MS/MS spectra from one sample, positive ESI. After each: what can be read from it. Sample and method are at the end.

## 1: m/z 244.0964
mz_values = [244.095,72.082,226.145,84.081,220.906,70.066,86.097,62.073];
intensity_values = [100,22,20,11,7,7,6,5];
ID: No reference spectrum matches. Formula: undetermined. By mass alone: 86.097 C5H12N+, 84.081 C5H10N+, 72.082 C4H10N+, 70.066 C4H8N+. Possible markers: 86.097 (leucine or isoleucine immonium), 84.081 (lysine or pipecolate immonium), 70.066 (proline immonium). It comes off at 13.3 min.

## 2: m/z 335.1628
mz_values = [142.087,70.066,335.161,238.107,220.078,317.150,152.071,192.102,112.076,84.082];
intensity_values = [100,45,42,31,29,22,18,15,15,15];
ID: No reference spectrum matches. Formula: undetermined. By mass alone: 84.082 C5H10N+, 70.066 C4H8N+. Possible markers: 84.082 (lysine or pipecolate immonium), 70.066 (proline immonium). It comes off at 13.4 min.

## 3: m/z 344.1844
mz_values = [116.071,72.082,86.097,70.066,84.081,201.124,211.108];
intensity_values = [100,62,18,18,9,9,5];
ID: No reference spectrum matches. Formula: undetermined. By mass alone: 116.071 C5H10NO2+, 86.097 C5H12N+, 84.081 C5H10N+, 72.082 C4H10N+, 70.066 C4H8N+. Possible markers: 86.097 (leucine or isoleucine immonium), 70.066 (proline immonium). It comes off at 13.6 min.

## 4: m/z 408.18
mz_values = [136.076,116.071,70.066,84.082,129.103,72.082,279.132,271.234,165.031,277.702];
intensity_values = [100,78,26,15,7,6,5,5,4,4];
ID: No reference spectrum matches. Formula: undetermined. By mass alone: 116.071 C5H10NO2+, 84.082 C5H10N+, 72.082 C4H10N+, 70.066 C4H8N+. Possible markers: 70.066 (proline immonium). It comes off at 13.6 min.

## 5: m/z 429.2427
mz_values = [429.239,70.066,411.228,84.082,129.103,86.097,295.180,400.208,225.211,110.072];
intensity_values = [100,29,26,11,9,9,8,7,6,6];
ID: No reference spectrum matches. Formula: undetermined. By mass alone: 86.097 C5H12N+, 84.082 C5H10N+, 70.066 C4H8N+. Possible markers: 86.097 (leucine or isoleucine immonium), 84.082 (lysine or pipecolate immonium), 70.066 (proline immonium). It comes off at 13.6 min.

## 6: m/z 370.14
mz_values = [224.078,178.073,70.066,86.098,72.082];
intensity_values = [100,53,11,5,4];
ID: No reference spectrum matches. Formula: undetermined. By mass alone: 86.098 C5H12N+, 70.066 C4H8N+. It comes off at 13.8 min.

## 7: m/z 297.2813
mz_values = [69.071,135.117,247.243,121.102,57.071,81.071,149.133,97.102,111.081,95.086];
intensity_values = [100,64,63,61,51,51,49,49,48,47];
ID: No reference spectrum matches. Formula: undetermined. By mass alone: 97.102 C7H13+, 95.086 C7H11+, 81.071 C6H9+, 69.071 C5H9+, 57.071 C4H9+. It comes off at 13.8 min.

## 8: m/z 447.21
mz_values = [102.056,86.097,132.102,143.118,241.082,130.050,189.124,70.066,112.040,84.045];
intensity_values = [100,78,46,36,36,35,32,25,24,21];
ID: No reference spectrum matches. Formula: undetermined. By mass alone: 112.040 C5H6NO2+, 102.056 C4H8NO2+, 86.097 C5H12N+, 84.045 C4H6NO+, 70.066 C4H8N+. Possible markers: 86.097 (leucine or isoleucine immonium), 84.045 (glutamate or glutamine fragment), 70.066 (proline immonium). It comes off at 13.8 min.

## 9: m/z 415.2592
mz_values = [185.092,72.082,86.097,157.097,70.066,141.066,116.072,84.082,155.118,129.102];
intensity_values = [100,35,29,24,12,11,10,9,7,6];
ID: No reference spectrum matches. Formula: undetermined. By mass alone: 116.072 C5H10NO2+, 86.097 C5H12N+, 84.082 C5H10N+, 72.082 C4H10N+, 70.066 C4H8N+. Possible markers: 86.097 (leucine or isoleucine immonium). It comes off at 14.0 min.

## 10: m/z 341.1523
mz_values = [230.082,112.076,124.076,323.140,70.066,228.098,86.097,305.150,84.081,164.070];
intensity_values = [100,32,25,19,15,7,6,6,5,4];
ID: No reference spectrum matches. Formula: undetermined. By mass alone: 86.097 C5H12N+, 84.081 C5H10N+, 70.066 C4H8N+. It comes off at 14.1 min.

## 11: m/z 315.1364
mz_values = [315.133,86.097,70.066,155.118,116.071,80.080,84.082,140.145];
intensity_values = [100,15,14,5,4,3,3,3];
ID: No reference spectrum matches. Formula: undetermined. By mass alone: 140.145 C9H18N+, 116.071 C5H10NO2+, 86.097 C5H12N+, 84.082 C5H10N+, 70.066 C4H8N+. Possible markers: 86.097 (leucine or isoleucine immonium), 84.082 (lysine or pipecolate immonium), 70.066 (proline immonium). It comes off at 14.3 min.

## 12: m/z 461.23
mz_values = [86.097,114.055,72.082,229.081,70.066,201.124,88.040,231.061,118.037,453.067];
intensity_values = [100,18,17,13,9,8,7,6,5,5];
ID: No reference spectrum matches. Formula: undetermined. By mass alone: 88.040 C3H6NO2+, 86.097 C5H12N+, 72.082 C4H10N+, 70.066 C4H8N+. Possible markers: 86.097 (leucine or isoleucine immonium). It comes off at 14.3 min.

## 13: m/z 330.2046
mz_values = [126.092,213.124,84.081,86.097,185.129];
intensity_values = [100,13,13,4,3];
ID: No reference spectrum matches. Formula: undetermined. By mass alone: 84.081 C5H10N+. It comes off at 14.4 min.

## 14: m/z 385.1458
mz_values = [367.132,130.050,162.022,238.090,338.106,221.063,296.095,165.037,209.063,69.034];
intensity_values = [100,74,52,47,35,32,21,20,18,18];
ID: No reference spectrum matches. Formula: undetermined. It comes off at 14.4 min.

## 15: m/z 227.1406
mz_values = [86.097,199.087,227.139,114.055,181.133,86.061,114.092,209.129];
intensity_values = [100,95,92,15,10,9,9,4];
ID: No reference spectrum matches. Formula: undetermined. By mass alone: 86.097 C5H12N+, 86.061 C4H8NO+. Possible markers: 86.097 (leucine or isoleucine immonium). It comes off at 14.5 min.

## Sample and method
Sample origin: Streptomyces coelicolor
MS platform: Diones UltiMate 3000
Preparation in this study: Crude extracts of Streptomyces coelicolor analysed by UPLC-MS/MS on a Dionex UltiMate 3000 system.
Data set: Streptomyces data August 2019
Keywords: Streptomyces
MassIVE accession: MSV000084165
